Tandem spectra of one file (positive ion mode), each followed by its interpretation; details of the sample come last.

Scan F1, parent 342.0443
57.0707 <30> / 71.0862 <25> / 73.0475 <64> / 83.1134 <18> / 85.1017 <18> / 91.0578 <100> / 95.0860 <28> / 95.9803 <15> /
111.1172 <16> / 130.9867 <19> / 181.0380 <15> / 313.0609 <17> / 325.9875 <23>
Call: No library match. No confident formula. Small ions: 111.1172 C8H15+, 95.0860 C7H11+, 85.1017 C6H13+, 71.0862 C5H11+. Eluted at 1620 s.

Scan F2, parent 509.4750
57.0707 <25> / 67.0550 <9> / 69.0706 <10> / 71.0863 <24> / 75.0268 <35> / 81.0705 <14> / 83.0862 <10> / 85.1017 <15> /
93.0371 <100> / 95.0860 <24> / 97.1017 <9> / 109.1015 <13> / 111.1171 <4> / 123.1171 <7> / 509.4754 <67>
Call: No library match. Tentative formulas, best first: C33H65OS+ (score 0.41, explains 74%). Small ions: 123.1171 C9H15+, 109.1015 C8H13+, 97.1017 C7H13+, 95.0860 C7H11+, 85.1017 C6H13+, 83.0862 C6H11+, 81.0705 C6H9+. Eluted at 1620 s.

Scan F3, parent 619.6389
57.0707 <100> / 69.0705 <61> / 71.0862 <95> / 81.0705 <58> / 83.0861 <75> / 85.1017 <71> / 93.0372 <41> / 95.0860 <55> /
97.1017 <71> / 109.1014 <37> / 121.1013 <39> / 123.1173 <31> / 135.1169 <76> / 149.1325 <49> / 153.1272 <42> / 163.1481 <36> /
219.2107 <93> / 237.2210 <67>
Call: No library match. No confident formula. Small ions: 163.1481 C12H19+, 149.1325 C11H17+, 135.1169 C10H15+, 123.1173 C9H15+, 121.1013 C9H13+, 109.1014 C8H13+, 97.1017 C7H13+, 95.0860 C7H11+, 85.1017 C6H13+, 83.0861 C6H11+, 81.0705 C6H9+, 71.0862 C5H11+, 69.0705 C5H9+. Eluted at 1620 s.

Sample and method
Study organism: Bathymodiolus antarcticus|1684310
Mass spectrometer: Q Exactive
Preparation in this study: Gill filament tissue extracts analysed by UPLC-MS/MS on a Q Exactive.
Sample: material: gill filament
Title: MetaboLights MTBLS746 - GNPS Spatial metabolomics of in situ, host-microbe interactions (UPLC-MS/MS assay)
